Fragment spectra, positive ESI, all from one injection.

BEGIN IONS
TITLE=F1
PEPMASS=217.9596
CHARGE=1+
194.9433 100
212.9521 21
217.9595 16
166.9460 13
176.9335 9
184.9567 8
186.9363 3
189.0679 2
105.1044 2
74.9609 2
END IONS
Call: Reads as inorganic or metal-containing ion. Estimated probability 0.80. It comes off at 2.2 min.

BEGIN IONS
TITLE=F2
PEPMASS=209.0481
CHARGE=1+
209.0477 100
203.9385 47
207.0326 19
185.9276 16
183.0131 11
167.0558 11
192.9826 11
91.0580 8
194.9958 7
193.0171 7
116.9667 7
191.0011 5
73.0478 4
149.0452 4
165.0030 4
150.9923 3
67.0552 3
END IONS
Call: Reads as inorganic or metal-containing ion. A better scan would help confirm this. Estimated probability 0.78. It comes off at 2.3 min.

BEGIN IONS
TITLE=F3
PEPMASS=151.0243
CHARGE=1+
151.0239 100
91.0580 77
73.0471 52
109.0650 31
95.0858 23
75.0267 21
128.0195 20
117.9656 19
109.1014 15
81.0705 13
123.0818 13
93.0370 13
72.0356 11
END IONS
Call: Formula: undetermined. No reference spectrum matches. It comes off at 2.1 min.

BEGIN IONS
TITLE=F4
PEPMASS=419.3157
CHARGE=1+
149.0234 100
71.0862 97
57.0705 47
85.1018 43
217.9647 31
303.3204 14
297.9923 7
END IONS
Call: Formula candidates: C26H43O4+ 0.89. If right, neutral C26H42O4, [M+H]+. If C26H43O4+: peaks explained: 149.0234 C8H5O3+, 85.1018 C6H13+, 71.0862 C5H11+, 57.0705 C4H9+. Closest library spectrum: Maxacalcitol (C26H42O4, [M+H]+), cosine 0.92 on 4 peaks; too weak to name it. It comes off at 2.3 min.

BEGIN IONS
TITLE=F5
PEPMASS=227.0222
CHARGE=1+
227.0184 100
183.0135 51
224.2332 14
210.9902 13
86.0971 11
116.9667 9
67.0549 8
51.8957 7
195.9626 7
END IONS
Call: Reads as inorganic or metal-containing ion. A better scan would help confirm this. Estimated probability 0.78. It comes off at 2.3 min.

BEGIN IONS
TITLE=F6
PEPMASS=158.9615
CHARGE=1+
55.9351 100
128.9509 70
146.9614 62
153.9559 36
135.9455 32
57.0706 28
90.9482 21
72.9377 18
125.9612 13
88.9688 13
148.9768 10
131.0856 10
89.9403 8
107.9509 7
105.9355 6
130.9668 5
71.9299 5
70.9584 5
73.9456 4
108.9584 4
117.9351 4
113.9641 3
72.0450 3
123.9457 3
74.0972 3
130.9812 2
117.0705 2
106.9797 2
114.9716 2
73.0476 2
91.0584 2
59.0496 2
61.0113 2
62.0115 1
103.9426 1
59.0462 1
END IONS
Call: Reads as inorganic or metal-containing ion. Estimated probability 0.80. It comes off at 2.2 min.

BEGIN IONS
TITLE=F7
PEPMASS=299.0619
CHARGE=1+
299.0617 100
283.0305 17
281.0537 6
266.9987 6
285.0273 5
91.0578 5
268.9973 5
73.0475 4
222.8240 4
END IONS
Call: Reads as metal adduct ion. Estimated probability 0.52. It comes off at 2.3 min.

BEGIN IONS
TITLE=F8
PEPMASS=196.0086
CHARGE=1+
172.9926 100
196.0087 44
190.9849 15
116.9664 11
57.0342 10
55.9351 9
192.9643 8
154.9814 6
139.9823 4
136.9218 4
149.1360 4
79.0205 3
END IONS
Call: Reads as inorganic or metal-containing ion. Estimated probability 0.80. It comes off at 2.2 min.

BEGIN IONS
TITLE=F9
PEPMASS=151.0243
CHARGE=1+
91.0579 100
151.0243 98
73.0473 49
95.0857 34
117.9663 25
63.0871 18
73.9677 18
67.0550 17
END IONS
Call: Formula: undetermined. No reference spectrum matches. It comes off at 2.2 min.

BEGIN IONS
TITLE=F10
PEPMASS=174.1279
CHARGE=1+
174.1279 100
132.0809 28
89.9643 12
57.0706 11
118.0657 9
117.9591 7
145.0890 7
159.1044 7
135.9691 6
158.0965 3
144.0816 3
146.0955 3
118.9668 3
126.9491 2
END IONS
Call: Precursor loses C3H6 to 132.0809, C4H8 to 118.0657. Peaks explained: 132.0809 C9H10N+, 57.0706 C4H9+. Tentatively 2,2,4-Trimethyl-1,2-dihydroquinoline, CC1=CC(C)(C)Nc2ccccc21 (C12H15N, [M+H]+). Estimated probability 0.64. It comes off at 2.3 min.
Structure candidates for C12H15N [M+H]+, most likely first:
2,2,4-Trimethyl-1,2-dihydroquinoline, CC1=CC(C)(C)Nc2ccccc21: 64%
3-tert-butyl-1H-indole, CC(C)(C)c1c[nH]c2ccccc12: 6%
2-tert-butyl-3H-indole, CC(C)(C)C1=Nc2ccccc2C1: 4%
something else: 26%

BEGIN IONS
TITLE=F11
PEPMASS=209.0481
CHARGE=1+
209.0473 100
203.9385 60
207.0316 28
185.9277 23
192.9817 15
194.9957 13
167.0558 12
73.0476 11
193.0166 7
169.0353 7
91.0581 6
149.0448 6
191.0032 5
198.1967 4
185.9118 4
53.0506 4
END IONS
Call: Reads as inorganic or metal-containing ion. A better scan would help confirm this. Estimated probability 0.78. It comes off at 2.2 min.

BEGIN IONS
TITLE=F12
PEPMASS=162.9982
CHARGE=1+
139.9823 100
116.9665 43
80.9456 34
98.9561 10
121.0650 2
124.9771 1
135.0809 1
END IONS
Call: Reads as inorganic or metal-containing ion. Estimated probability 0.80. It comes off at 2.3 min.

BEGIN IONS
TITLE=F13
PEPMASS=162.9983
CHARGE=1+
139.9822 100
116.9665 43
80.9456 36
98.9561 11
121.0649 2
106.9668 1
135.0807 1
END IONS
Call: Reads as inorganic or metal-containing ion. Estimated probability 0.80. It comes off at 2.3 min.

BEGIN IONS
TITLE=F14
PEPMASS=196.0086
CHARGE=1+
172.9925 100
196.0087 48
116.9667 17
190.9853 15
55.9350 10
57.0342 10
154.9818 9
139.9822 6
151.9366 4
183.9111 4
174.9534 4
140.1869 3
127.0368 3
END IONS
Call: Reads as inorganic or metal-containing ion. Estimated probability 0.80. It comes off at 2.3 min.

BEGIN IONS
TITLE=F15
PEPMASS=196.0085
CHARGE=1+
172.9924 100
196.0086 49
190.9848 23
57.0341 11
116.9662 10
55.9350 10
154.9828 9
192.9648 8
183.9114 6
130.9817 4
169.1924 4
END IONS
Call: Reads as inorganic or metal-containing ion. Estimated probability 0.80. It comes off at 2.2 min.

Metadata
Organism or sample type: Scytonema hofmannii PCC 7110
Mass spectrometer: Q Exactive HF
Sample: method: C18 reverse phase, positive ESI, Q Exactive HF; extract: methanol-water (4:1); material: cell pellet
Title: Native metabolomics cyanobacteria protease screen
